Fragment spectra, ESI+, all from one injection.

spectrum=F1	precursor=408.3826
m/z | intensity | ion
107.0853 | 4 | C8H11+
109.1041 | 6 | 
135.1161 | 5 | C10H15+
142.1232 | 5 | C8H16NO+
170.1541 | 100 | C10H20NO+
171.1564 | 16 | 
292.2633 | 19 | C19H34NO+ (C7H16O lost)
293.2683 | 4 | 
408.3850 | 4 | C26H50NO2+ (precursor)
//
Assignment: Tentative composition C26H50NO2+. Estimated probability 0.54. It comes off at 8.1 min.

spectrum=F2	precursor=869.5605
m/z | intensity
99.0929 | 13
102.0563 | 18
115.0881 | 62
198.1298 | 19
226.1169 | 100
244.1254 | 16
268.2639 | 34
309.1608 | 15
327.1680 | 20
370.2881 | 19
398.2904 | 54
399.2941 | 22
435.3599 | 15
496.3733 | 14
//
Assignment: Fragments with one fitting formula: 115.0881 C5H11N2O+, 102.0563 C4H8NO2+, 99.0929 C5H11N2+. It comes off at 8.1 min.

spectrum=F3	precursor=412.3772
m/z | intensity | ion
95.0849 | 12 | C7H11+
109.1026 | 7 | C8H13+
123.1192 | 9 | 
128.1423 | 10 | C8H18N+
133.1027 | 7 | C10H13+
137.1324 | 10 | C10H17+
142.1238 | 40 | C8H16NO+
172.1706 | 100 | C10H22NO+
173.1740 | 32 | 
174.1485 | 39 | C9H20NO2+
174.1848 | 8 | C10H24NO+
193.1588 | 8 | C13H21O+
256.2620 | 14 | C16H34NO+ (C9H16O2 lost)
263.2328 | 8 | 
//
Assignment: Tentative composition C25H50NO3+. Estimated probability 0.70. It comes off at 8.2 min.

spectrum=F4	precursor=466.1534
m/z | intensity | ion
149.0238 | 100 | C8H5O3+
206.0118 | 20 | 
210.1842 | 35 | C13H24NO+
234.0446 | 18 | C10H14Cl2NO+
300.0398 | 22 | 
307.9860 | 34 | C14H8Cl2NO3+ (C10H22O lost)
319.9865 | 17 | 
335.0114 | 27 | 
336.0158 | 54 | 
337.0094 | 18 | 
338.0165 | 19 | 
364.0497 | 56 | C18H16Cl2NO3+ (C6H14O lost)
366.0434 | 36 | 
466.1563 | 65 | C24H30Cl2NO4+ (precursor)
//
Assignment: Likely formula C24H29Cl2NO4 ([M+H]+, ion C24H30Cl2NO4+). Estimated probability 0.74. It comes off at 8.2 min.
Candidates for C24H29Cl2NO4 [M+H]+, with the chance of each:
CCCCCCOC(=O)c1ccccc1C(=O)c1cc(Cl)c(N(CC)CC)c(Cl)c1O: 0.48
something else: 0.52

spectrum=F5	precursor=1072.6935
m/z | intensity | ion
133.0989 | 1 | 
137.0168 | 1 | 
212.1678 | 1 | 
320.2519 | 1 | C14H31N7Na+
455.2879 | 1 | 
458.2588 | 1 | 
467.3335 | 1 | 
576.4841 | 2 | 
664.3101 | 1 | 
839.9031 | 1 | 
959.6083 | 3 | 
960.6604 | 1 | 
1069.6685 | 2 | 
1072.6924 | 100 | C54H95N7NaO13+ (precursor)
//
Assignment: Likely formula C54H95N7O13 ([M+Na]+, ion C54H95N7NaO13+). This ion alone may not settle the call. Estimated probability 0.85. It comes off at 8.3 min.

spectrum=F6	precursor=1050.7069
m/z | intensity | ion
215.1377 | 60 | 
227.1763 | 51 | C12H23N2O2+
243.1334 | 60 | 
245.1839 | 36 | 
326.2440 | 33 | C17H32N3O3+
342.2011 | 71 | 
352.2456 | 80 | 
356.2177 | 33 | 
370.2564 | 81 | 
455.2829 | 35 | 
465.3356 | 50 | 
483.3417 | 62 | 
596.4290 | 57 | 
699.4589 | 100 | 
//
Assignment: [M+H]+ of C54H95N7O13; a weak lead is CCC(C)CCCCCCCCCC1CC(=O)NC(CC(=O)O)C(=O)NC(CC(C)C)C(=O)NC(CC(C)C)C(=O)NC(C(C)C)C(=O)NC(CCC(=O)O)C(=O)NC(CC(C)C)C(=O)NC(CC(C)C)C(=O)O1 or something close to it. Estimated probability 0.51. It comes off at 8.3 min.

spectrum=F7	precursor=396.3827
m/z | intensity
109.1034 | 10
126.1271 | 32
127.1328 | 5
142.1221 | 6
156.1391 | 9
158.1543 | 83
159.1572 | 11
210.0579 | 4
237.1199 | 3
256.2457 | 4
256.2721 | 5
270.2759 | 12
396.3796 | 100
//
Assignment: Candidate ion formulas, none certain: C25H50NO2+ (40% of fragment height). If right, neutral C25H49NO2, [M+H]+. Assuming C25H50NO2+: fragment formulas: 158.1543 C9H20NO+, 156.1391 C9H18NO+, 142.1221 C8H16NO+, 126.1271 C8H16N+. It comes off at 8.3 min.

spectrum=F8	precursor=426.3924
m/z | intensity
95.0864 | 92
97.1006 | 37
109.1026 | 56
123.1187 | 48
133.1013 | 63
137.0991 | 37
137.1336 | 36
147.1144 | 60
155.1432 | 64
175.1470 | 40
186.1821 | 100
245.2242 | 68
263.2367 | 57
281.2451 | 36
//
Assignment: Tentative composition C26H52NO3+. This scan alone may not settle the call. It comes off at 8.5 min.

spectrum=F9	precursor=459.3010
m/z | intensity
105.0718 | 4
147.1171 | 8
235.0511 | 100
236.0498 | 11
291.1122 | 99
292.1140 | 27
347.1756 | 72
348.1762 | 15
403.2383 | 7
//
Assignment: Fragments with one fitting formula: 147.1171 C11H15+. Candidate ion formulas, none certain: C30H39N2O2+ (65% of fragment height). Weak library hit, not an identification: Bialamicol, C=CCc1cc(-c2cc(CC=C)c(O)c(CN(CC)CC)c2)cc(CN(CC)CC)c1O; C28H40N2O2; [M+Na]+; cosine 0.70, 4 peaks. It comes off at 8.5 min.

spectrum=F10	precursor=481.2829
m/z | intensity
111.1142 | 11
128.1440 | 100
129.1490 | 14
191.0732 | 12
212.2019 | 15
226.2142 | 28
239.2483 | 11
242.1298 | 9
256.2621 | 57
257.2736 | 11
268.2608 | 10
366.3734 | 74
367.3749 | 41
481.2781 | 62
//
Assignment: Ion formula C28H43NaO3P+; adduct and structure open. This ion alone may not settle the call. Some main peaks are unassigned, so the spectrum may be mixed. It comes off at 8.5 min.

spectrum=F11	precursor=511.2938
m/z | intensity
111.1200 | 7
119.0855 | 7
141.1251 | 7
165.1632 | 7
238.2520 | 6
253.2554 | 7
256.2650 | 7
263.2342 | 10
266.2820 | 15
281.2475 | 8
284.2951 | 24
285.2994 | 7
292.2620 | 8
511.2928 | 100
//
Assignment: Ion formula C29H45NaO4P+; adduct and structure open. This ion alone may not settle the call. It comes off at 8.5 min.

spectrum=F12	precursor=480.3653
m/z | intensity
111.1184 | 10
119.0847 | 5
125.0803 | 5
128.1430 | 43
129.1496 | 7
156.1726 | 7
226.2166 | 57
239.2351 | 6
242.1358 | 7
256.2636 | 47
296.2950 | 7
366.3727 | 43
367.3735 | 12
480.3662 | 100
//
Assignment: Fragments with one fitting formula: 128.1430 C8H18N+, 111.1184 C8H15+. It comes off at 8.5 min.

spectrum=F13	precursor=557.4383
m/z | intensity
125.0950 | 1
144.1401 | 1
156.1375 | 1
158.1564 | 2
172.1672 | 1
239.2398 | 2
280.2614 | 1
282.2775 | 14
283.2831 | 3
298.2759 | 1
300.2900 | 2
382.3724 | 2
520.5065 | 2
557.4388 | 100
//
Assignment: Fragments with one fitting formula: 144.1401 C8H18NO+. It comes off at 8.6 min.

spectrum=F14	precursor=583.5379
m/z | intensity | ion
95.0898 | 18 | 
109.1016 | 22 | C8H13+
121.0988 | 17 | C4H13N2O2+
135.1178 | 17 | C10H15+
155.1437 | 26 | C10H19O+
156.1371 | 23 | 
161.1331 | 20 | C12H17+
245.2309 | 26 | 
256.2617 | 100 | 
263.2365 | 53 | C18H31O+
281.2498 | 36 | C18H33O2+
282.2793 | 27 | C18H36NO+
298.2702 | 32 | 
299.2555 | 32 | 
//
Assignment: Tentative composition C35H71N2O4+. This ion alone may not settle the call. Estimated probability 0.63. It comes off at 8.6 min.

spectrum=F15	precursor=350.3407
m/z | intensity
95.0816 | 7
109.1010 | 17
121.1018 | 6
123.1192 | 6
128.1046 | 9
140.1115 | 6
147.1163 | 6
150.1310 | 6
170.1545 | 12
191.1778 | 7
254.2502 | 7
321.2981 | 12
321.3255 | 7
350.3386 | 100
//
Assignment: Fragments with one fitting formula: 121.1018 C9H13+. It comes off at 8.6 min.

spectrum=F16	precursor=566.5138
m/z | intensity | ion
156.1388 | 21 | C9H18NO+
158.1537 | 36 | C9H20NO+
196.1700 | 100 | C12H22NO+
197.1733 | 18 | 
198.1861 | 6 | C12H24NO+
278.2478 | 27 | C18H32NO+
282.2802 | 13 | C18H36NO+
296.2579 | 10 | C18H34NO2+
310.3071 | 7 | 
328.2422 | 6 | 
396.3820 | 28 | C25H50NO2+ (C10H18O2 lost)
397.3846 | 10 | 
434.3976 | 25 | C28H52NO2+ (C7H16O2 lost)
516.4780 | 13 | C34H62NO2+ (CH6O2 lost)
//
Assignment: Tentative composition C35H68NO4+. Estimated probability 0.82. It comes off at 8.6 min.

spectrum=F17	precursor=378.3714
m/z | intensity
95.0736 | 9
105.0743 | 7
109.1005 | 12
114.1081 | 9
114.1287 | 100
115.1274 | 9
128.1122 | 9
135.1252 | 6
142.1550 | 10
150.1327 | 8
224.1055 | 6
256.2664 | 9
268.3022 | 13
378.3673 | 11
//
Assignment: Fragments with one fitting formula: 114.1287 C7H16N+. Candidate ion formulas, none certain: C25H48NO+ (44% of fragment height). It comes off at 8.8 min.

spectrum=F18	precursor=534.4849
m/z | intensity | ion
95.0859 | 13 | C7H11+
142.1228 | 14 | C8H16NO+
151.1142 | 11 | 
163.1508 | 14 | 
168.1738 | 18 | C11H22N+
245.2287 | 17 | C18H29+
278.2465 | 68 | C18H32NO+
279.2532 | 12 | 
280.2632 | 100 | C18H34NO+
282.2786 | 63 | C18H36NO+
294.2437 | 13 | C18H32NO2+
296.2574 | 67 | C18H34NO2+
298.2740 | 77 | C18H36NO2+
518.4884 | 13 | 
//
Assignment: Tentative composition C34H64NO3+. Estimated probability 0.84. It comes off at 8.8 min.

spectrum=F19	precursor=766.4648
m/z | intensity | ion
154.1270 | 2 | 
171.1481 | 3 | 
468.1300 | 2 | C25H18N5O5+
486.1487 | 2 | 
487.1383 | 2 | 
543.2197 | 2 | 
598.2802 | 3 | C32H36N7O5+ (C12H24 lost)
654.3362 | 18 | C36H44N7O5+ (C8H16 lost)
655.3445 | 10 | 
656.3507 | 2 | 
711.3914 | 4 | 
712.3947 | 3 | 
728.6306 | 2 | 
766.4655 | 100 | C44H60N7O5+ (precursor)
//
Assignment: Tentatively Iscotrizinol, CCCCC(CC)COC(=O)c1ccc(Nc2nc(Nc3ccc(C(=O)NC(C)(C)C)cc3)nc(Nc3ccc(C(=O)OCC(CC)CCCC)cc3)n2)cc1 (C44H59N7O5, [M+H]+). Class: Benzene and substituted derivatives. Estimated probability 0.62. It comes off at 8.8 min.
Candidates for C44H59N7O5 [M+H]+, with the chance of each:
Iscotrizinol, CCCCC(CC)COC(=O)c1ccc(Nc2nc(Nc3ccc(C(=O)NC(C)(C)C)cc3)nc(Nc3ccc(C(=O)OCC(CC)CCCC)cc3)n2)cc1: 0.62
CCCCNC(=O)c1ccc(Nc2nc(Nc3ccc(C(=O)OCC(CC)CCCC)cc3)nc(Nc3ccc(C(=O)OCC(CC)CCCC)cc3)n2)cc1: 0.06
something else: 0.32

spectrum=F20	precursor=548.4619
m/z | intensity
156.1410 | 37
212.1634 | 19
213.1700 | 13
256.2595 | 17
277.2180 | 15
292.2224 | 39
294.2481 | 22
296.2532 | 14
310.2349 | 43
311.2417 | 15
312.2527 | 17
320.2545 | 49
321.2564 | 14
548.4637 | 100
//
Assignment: No confident match or formula. It comes off at 8.8 min.

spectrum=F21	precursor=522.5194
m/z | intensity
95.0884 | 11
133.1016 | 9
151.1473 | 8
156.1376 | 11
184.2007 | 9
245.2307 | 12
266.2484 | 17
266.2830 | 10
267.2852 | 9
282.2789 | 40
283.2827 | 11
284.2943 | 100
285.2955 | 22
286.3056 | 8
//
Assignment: Fragments with one fitting formula: 133.1016 C10H13+. Candidate ion formulas, none certain: C34H68NO2+ (56% of fragment height). It comes off at 9.0 min.

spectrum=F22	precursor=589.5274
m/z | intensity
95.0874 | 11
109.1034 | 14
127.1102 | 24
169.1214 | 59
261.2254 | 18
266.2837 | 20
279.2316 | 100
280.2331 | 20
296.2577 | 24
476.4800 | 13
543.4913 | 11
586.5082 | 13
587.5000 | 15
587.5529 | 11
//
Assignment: Losses from the precursor: C2H6O to 543.4913. It comes off at 9.1 min.

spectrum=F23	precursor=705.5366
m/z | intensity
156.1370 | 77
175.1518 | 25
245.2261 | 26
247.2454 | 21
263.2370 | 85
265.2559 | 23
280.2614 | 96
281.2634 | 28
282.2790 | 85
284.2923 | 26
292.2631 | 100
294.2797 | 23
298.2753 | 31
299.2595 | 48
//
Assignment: No annotation. It comes off at 9.1 min.

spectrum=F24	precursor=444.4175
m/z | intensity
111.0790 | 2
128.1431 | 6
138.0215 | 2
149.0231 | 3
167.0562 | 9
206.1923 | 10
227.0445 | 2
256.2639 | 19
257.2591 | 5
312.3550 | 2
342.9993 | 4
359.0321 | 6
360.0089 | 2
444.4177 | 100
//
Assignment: Fragments with one fitting formula: 128.1431 C8H18N+. It comes off at 9.1 min.

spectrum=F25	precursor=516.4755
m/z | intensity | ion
121.1015 | 5 | C9H13+
133.1024 | 7 | C10H13+
261.2203 | 5 | C18H29O+
263.2336 | 14 | 
266.2849 | 5 | C18H36N+
276.2323 | 20 | C18H30NO+
278.2480 | 48 | C18H32NO+
279.2528 | 10 | 
280.2629 | 100 | C18H34NO+
281.2655 | 11 | 
282.2763 | 5 | 
516.4751 | 9 | C34H62NO2+ (precursor)
//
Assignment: Tentatively the lipid Cer 34:3;O2 (C34H63NO3, [M+H-H2O]+). Estimated probability 0.59. It comes off at 9.1 min.

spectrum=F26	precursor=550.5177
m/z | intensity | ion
109.1020 | 13 | C8H13+
149.1343 | 10 | C11H17+
151.1503 | 7 | 
256.2613 | 17 | 
266.2841 | 100 | C18H36N+
267.2888 | 37 | 
279.2311 | 7 | C18H31O2+
280.2645 | 24 | C18H34NO+
282.2772 | 11 | 
284.2967 | 24 | C18H38NO+
313.2822 | 8 | 
504.5078 | 21 | 
505.5039 | 7 | C34H65O2+ (CH3NO lost)
506.5237 | 10 | 
//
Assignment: Tentatively the lipid Cer 35:2;O2 (C35H67NO3, [M+H]+). Estimated probability 0.57. It comes off at 9.2 min.

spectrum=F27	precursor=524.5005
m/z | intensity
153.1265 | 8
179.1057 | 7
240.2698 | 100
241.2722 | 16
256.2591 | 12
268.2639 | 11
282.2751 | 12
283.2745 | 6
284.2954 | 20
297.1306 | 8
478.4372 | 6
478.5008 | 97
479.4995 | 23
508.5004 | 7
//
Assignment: Candidate ion formulas, none certain: C33H66NO3+ (52% of fragment height). If right, neutral C33H65NO3, [M+H]+. Assuming C33H66NO3+: peaks explained: 478.5008 C32H64NO+, 284.2954 C18H38NO+, 268.2639 C17H34NO+, 240.2698 C16H34N+, 179.1057 C11H15O2+, 153.1265 C10H17O+. It comes off at 9.2 min.

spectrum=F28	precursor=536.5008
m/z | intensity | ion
95.0856 | 10 | C7H11+
128.1442 | 14 | C8H18N+
133.0989 | 9 | 
156.1358 | 19 | 
172.1697 | 20 | C10H22NO+
254.2520 | 19 | 
280.2650 | 32 | C18H34NO+
282.2782 | 100 | C18H36NO+
283.2796 | 10 | 
284.2922 | 20 | 
298.2711 | 18 | 
300.2888 | 12 | C18H38NO2+
365.1717 | 14 | 
410.3970 | 10 | C26H52NO2+ (C8H14O lost)
//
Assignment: Likely formula C34H65NO3 ([M+H]+, ion C34H66NO3+). Estimated probability 0.74. It comes off at 9.2 min.

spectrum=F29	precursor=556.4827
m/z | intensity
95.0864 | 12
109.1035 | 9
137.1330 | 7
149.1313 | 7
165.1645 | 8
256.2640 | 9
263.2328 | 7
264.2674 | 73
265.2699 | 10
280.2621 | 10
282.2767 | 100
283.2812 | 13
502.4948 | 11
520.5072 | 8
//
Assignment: Fragments with one fitting formula: 165.1645 C12H21+, 137.1330 C10H17+, 95.0864 C7H11+. It comes off at 9.4 min.

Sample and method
Organism or sample type: Bacillus subtilis
Mass spectrometer: maXis
Material: fengycin
Strain: EA-CB0015
Run type: standard
Data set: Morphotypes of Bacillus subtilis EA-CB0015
Keywords: Bacillus subtilis, Morphotype B. subtilis
